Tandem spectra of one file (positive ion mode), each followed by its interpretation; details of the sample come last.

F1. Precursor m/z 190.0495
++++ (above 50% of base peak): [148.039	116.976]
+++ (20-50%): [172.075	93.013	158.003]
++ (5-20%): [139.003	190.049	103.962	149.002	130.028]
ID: Likely 1-Acetylisatin, CC(=O)N1C(=O)C(=O)c2ccccc21 (C10H7NO3, [M+H]+). Some main peaks are unassigned, so the spectrum may be mixed. Retention 5.0 min.

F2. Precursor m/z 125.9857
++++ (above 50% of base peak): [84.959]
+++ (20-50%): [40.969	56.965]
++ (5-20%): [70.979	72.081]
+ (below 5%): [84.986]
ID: Reads as inorganic or metal-containing ion. (p = 0.80). Retention 5.0 min.

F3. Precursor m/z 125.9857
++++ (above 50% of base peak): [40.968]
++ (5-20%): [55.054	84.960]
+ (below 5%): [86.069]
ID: Reads as inorganic or metal-containing ion. (p = 0.65). Retention 5.0 min.

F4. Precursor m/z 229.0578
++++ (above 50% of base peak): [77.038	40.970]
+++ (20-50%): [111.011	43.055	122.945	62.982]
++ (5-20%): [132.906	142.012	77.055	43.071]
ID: By mass alone: 77.038 C6H5+, 43.055 C3H7+. Retention 5.0 min.

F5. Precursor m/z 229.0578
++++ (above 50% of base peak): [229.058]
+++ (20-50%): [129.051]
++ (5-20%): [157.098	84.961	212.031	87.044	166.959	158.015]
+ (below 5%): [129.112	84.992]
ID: Neutral losses: NH3 to 212.031. By mass alone: 87.044 C4H7O2+. Retention 5.0 min.

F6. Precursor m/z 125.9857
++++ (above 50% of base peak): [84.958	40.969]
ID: Reads as inorganic or metal-containing ion. (p = 0.65). Retention 5.0 min.

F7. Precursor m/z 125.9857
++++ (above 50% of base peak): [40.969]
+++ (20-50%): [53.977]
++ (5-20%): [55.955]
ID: Reads as inorganic or metal-containing ion. (p = 0.65). Retention 5.0 min.

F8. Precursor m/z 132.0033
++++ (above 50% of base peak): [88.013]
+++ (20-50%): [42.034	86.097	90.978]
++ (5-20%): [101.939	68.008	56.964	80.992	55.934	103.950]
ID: Reads as inorganic or metal-containing ion. A better scan would help confirm this. (p = 0.78). Retention 5.0 min.

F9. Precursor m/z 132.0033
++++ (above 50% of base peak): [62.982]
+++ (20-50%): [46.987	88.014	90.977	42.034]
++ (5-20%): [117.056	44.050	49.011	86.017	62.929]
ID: Reads as inorganic or metal-containing ion. (p = 0.80). Retention 5.0 min.

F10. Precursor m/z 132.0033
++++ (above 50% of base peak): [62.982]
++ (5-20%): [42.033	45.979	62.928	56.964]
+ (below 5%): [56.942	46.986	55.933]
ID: Reads as inorganic or metal-containing ion. (p = 0.80). Retention 5.0 min.

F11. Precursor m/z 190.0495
++++ (above 50% of base peak): [148.039 [C8H6NO2+ loss of C2H2O]]
+++ (20-50%): [116.976]
++ (5-20%): [120.044 [C7H6NO+ loss of C3H2O2]	190.050 [C10H8NO3+ (precursor)]	117.031	152.996	43.016	121.007	171.997]
+ (below 5%): [93.972]
ID: Likely 1-Acetylisatin, CC(=O)N1C(=O)C(=O)c2ccccc21 (C10H7NO3, [M+H]+). Class: Indoles and derivatives. (p = 0.73). Retention 5.0 min.
Structure candidates for C10H7NO3 [M+H]+, most likely first: 1-Acetylisatin, CC(=O)N1C(=O)C(=O)c2ccccc21 (73%); something else (27%)

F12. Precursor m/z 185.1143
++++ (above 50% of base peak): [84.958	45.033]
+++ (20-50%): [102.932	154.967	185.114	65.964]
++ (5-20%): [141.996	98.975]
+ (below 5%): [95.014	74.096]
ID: Reads as inorganic or metal-containing ion. A better scan would help confirm this. (p = 0.78). Retention 5.0 min.

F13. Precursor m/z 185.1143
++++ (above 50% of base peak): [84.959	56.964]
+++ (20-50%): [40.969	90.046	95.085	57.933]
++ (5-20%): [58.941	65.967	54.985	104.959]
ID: Reads as inorganic or metal-containing ion. A better scan would help confirm this. (p = 0.78). Retention 5.0 min.

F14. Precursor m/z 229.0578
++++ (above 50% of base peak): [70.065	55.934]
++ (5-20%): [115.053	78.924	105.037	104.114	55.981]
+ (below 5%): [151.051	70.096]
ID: By mass alone: 115.053 C9H7+, 70.065 C4H8N+. Commonly read as 70.065 (proline immonium), though other structures fit. Retention 5.0 min.

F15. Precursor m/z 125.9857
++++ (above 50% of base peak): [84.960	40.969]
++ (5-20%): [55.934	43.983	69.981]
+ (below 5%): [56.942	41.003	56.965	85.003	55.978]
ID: Reads as inorganic or metal-containing ion. (p = 0.80). Retention 5.0 min.

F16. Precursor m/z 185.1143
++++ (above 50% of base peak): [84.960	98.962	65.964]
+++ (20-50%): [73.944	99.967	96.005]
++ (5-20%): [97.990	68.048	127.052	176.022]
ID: Reads as inorganic or metal-containing ion. A better scan would help confirm this. (p = 0.78). Retention 5.0 min.

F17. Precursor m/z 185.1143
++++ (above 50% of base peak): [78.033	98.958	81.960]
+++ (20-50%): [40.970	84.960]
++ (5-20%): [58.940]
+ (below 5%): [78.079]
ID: Reads as inorganic or metal-containing ion. A better scan would help confirm this. (p = 0.78). Retention 5.0 min.

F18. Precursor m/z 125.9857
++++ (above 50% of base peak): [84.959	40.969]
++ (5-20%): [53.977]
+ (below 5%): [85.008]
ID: Reads as inorganic or metal-containing ion. (p = 0.65). Retention 5.1 min.

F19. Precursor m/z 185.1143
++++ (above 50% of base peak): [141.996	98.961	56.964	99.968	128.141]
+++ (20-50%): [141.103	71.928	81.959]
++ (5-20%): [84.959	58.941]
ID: Reads as inorganic or metal-containing ion. A better scan would help confirm this. (p = 0.78). Retention 5.1 min.

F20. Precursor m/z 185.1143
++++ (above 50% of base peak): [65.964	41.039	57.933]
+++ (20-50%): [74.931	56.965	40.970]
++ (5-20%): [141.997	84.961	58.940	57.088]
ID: Reads as inorganic or metal-containing ion. A better scan would help confirm this. (p = 0.78). Retention 5.1 min.

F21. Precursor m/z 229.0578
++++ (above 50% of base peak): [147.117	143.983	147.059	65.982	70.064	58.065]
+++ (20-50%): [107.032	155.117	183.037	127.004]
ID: By mass alone: 70.064 C4H8N+, 58.065 C3H8N+. Commonly read as 70.064 (proline immonium), though other structures fit. Retention 5.1 min.

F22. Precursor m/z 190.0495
++++ (above 50% of base peak): [148.039 [C8H6NO2+ loss of C2H2O]]
+++ (20-50%): [116.975	190.050 [C10H8NO3+ (precursor)]]
++ (5-20%): [158.002	121.007	120.043 [C7H6NO+ loss of C3H2O2]]
+ (below 5%): [121.026	130.027	43.017 [C2H3O+]	77.040]
ID: Likely 1-Acetylisatin, CC(=O)N1C(=O)C(=O)c2ccccc21 (C10H7NO3, [M+H]+). Class: Indoles and derivatives. (p = 0.74). Retention 5.1 min.
Structure candidates for C10H7NO3 [M+H]+, most likely first: 1-Acetylisatin, CC(=O)N1C(=O)C(=O)c2ccccc21 (74%); something else (26%)

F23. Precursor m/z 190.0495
++++ (above 50% of base peak): [148.039 [C8H6NO2+ loss of C2H2O]	120.045 [C7H6NO+ loss of C3H2O2]]
+++ (20-50%): [43.017 [C2H3O+]	77.039 [C6H5+ phenyl]	130.030	116.975]
++ (5-20%): [93.013	147.069	92.047	64.896]
ID: Likely 1-Acetylisatin, CC(=O)N1C(=O)C(=O)c2ccccc21 (C10H7NO3, [M+H]+). (p = 0.74). Retention 5.1 min.
Structure candidates, most likely first: 1-Acetylisatin, CC(=O)N1C(=O)C(=O)c2ccccc21 as [M+H]+ (74%); 2-(acetylcarbamoyl)benzoic acid, CC(=O)NC(=O)c1ccccc1C(=O)O as [M+H-H2O]+ (4%); something else (22%)

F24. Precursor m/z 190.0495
++++ (above 50% of base peak): [65.039 [C5H5+]	92.049 [C6H6N+ loss of C4H2O3]]
+++ (20-50%): [43.017	51.023 [C4H3+]	77.038 [C6H5+]	72.985	44.991	60.985]
++ (5-20%): [105.032	56.964]
ID: Likely formula C10H7NO3 ([M+H]+, ion C10H8NO3+). (p = 0.84). Retention 5.1 min.

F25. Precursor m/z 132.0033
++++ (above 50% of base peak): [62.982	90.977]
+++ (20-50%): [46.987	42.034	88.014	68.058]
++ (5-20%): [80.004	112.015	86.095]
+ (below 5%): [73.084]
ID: Reads as inorganic or metal-containing ion. (p = 0.80). Retention 5.1 min.

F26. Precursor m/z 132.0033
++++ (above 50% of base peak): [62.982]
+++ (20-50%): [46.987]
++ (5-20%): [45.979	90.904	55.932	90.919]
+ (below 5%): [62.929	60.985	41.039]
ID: Reads as inorganic or metal-containing ion. (p = 0.80). Retention 5.1 min.

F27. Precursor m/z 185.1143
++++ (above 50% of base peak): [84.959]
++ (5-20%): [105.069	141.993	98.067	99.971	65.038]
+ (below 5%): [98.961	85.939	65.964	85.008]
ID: Reads as inorganic or metal-containing ion. A better scan would help confirm this. (p = 0.78). Retention 5.1 min.

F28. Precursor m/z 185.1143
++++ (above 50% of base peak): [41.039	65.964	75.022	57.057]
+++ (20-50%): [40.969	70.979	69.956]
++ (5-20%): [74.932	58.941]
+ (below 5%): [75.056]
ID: Tentative composition C8H18NaO3+. Another ion of the same compound would help confirm this. Some main peaks are unassigned, so the spectrum may be mixed. Retention 5.1 min.

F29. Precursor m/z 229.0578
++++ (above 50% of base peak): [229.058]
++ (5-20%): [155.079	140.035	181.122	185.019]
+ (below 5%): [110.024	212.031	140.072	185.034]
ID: Neutral losses: NH3 to 212.031. By mass alone: 110.024 C5H4NO2+. Retention 5.1 min.

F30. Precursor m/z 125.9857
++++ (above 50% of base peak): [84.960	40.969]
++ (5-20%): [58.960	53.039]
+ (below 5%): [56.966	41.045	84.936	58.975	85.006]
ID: Reads as inorganic or metal-containing ion. (p = 0.80). Retention 5.1 min.

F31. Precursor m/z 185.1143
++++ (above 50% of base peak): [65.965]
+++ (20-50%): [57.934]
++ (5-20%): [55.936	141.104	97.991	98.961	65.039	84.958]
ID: Reads as inorganic or metal-containing ion. A better scan would help confirm this. (p = 0.78). Retention 5.1 min.

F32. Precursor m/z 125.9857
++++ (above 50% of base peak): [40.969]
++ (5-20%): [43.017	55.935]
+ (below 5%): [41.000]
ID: Reads as inorganic or metal-containing ion. (p = 0.80). Retention 5.1 min.

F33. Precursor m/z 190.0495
++++ (above 50% of base peak): [148.039 [C8H6NO2+ loss of C2H2O]	43.017 [C2H3O+]]
+++ (20-50%): [120.045 [C7H6NO+ loss of C3H2O2]	116.975	72.986	56.963]
++ (5-20%): [77.038 [C6H5+ phenyl]	93.012	146.031	59.007]
ID: Likely 1-Acetylisatin, CC(=O)N1C(=O)C(=O)c2ccccc21 (C10H7NO3, [M+H]+). (p = 0.74). Retention 5.1 min.
Structure candidates, most likely first: 1-Acetylisatin, CC(=O)N1C(=O)C(=O)c2ccccc21 as [M+H]+ (74%); 2-(acetylcarbamoyl)benzoic acid, CC(=O)NC(=O)c1ccccc1C(=O)O as [M+H-H2O]+ (4%); something else (22%)

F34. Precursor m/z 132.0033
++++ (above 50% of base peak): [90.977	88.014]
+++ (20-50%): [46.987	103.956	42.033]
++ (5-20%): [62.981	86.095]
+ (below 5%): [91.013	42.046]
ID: Reads as inorganic or metal-containing ion. A better scan would help confirm this. (p = 0.78). Retention 5.1 min.

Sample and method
Sample origin: Aspergillus section Flavi
Acquired on: Agilent Quadrupole Time-of-Flight LC/MS
Extract: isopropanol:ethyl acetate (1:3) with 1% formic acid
Material: agar culture plugs
Time: 7 days
Medium: Czapek yeast agar (CYA)
Dataset: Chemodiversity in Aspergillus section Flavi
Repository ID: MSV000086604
